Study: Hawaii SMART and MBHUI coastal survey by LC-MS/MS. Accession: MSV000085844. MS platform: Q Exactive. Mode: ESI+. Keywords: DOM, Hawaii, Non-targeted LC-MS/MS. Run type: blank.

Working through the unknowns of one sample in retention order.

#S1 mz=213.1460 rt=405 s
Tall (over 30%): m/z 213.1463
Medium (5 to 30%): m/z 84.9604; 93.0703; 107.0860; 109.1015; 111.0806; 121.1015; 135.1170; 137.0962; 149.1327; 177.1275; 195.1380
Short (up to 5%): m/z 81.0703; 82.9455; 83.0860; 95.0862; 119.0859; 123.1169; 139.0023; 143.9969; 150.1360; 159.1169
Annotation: No formula scored well. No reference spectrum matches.

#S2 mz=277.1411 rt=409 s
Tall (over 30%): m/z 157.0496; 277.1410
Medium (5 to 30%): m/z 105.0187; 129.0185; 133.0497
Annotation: Likely formula C14H22O4 ([M+Na]+, ion C14H22NaO4+). This scan alone may not settle the call.
Assigned peaks: 277.1410 precursor; 157.0496 C7H9O4+; 133.0497 C5H9O4+; 129.0185 C5H5O4+; 105.0187 C3H5O4+

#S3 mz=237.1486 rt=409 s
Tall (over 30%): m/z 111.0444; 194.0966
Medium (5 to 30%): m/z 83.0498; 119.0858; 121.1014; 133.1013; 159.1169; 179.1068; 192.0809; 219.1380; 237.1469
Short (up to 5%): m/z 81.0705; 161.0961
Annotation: Composition C14H21O3+; not identified further. Possibly formed in the source.
Assigned peaks: 237.1469 precursor; 219.1380 C14H19O2+; 179.1068 C11H15O2+; 161.0961 C11H13O+; 159.1169 C12H15+; 133.1013 C10H13+; 121.1014 C9H13+; 119.0858 C9H11+; 111.0444 C6H7O2+; 83.0498 C5H7O+; 81.0705 C6H9+

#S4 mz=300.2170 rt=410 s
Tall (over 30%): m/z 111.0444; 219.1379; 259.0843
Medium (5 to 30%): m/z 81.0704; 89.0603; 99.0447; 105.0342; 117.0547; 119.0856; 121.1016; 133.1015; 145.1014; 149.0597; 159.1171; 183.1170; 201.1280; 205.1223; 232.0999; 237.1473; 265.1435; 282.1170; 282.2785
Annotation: Composition C16H30NO4+; not identified further. This scan alone may not settle the call.

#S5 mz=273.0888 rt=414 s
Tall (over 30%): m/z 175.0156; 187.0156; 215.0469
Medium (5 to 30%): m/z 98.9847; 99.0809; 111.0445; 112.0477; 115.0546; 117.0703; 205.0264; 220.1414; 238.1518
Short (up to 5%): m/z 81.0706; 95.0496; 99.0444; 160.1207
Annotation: Tentative composition C12H18O5P+.
Assigned peaks: 215.0469 C9H12O4P+; 205.0264 C7H10O5P+; 187.0156 C7H8O4P+; 175.0156 C6H8O4P+; 117.0703 C9H9+; 115.0546 C9H7+; 111.0445 C6H7O2+; 99.0809 C6H11O+; 99.0444 C5H7O2+; 98.9847 H4O4P+; 95.0496 C6H7O+; 81.0706 C6H9+

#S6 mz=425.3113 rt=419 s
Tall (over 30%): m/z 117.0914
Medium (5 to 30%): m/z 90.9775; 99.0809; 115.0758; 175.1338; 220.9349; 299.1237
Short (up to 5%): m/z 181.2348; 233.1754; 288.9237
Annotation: [M+H]+ of C21H44O8; probably PPG (7), CC(O)COC(C)COC(C)COC(C)COC(C)COC(C)COC(C)CO or a near isomer. Class: Organooxygen compounds. This scan alone may not settle the call.
Structure candidates for C21H44O8 [M+H]+, most likely first: PPG (7), CC(O)COC(C)COC(C)COC(C)COC(C)COC(C)COC(C)CO, p=0.27; CC(O)COCC(C)OCC(C)OCC(C)OCC(C)OCC(C)OCC(C)O, p=0.05; OCCCOCCCOCCCOCCCOCCCOCCCOCCCO, p=0.03; not listed, p=0.65
Assigned peaks: 233.1754 C12H25O4+; 175.1338 C9H19O3+; 117.0914 C6H13O2+; 115.0758 C6H11O2+; 99.0809 C6H11O+

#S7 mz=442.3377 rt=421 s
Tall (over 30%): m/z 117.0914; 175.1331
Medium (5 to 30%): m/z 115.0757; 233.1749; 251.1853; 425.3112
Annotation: Likely PPG (7), CC(O)COC(C)COC(C)COC(C)COC(C)COC(C)COC(C)CO (C21H44O8, [M+NH4]+). Class: Organooxygen compounds.
Structure candidates for C21H44O8 [M+NH4]+, most likely first: PPG (7), CC(O)COC(C)COC(C)COC(C)COC(C)COC(C)COC(C)CO, p=0.76; CC(O)COCC(C)OCC(C)OCC(C)OCC(C)OCC(C)OCC(C)O, p=0.04; not listed, p=0.20
Assigned peaks: 425.3112 C21H45O8+; 251.1853 C12H27O5+; 233.1749 C12H25O4+; 175.1331 C9H19O3+; 117.0914 C6H13O2+; 115.0757 C6H11O2+

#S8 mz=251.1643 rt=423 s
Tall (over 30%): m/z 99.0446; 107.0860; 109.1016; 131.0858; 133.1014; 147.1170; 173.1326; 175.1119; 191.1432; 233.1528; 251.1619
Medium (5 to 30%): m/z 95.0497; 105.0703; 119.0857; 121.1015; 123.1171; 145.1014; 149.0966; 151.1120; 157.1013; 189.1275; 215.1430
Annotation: Composition C15H23O3+; not identified further.
Assigned peaks: 215.1430 C15H19O+; 191.1432 C13H19O+; 189.1275 C13H17O+; 175.1119 C12H15O+; 173.1326 C13H17+; 157.1013 C12H13+; 151.1120 C10H15O+; 149.0966 C10H13O+; 147.1170 C11H15+; 145.1014 C11H13+; 133.1014 C10H13+; 131.0858 C10H11+; 123.1171 C9H15+; 121.1015 C9H13+; 119.0857 C9H11+; 109.1016 C8H13+; 107.0860 C8H11+; 105.0703 C8H9+; 99.0446 C5H7O2+; 95.0497 C6H7O+
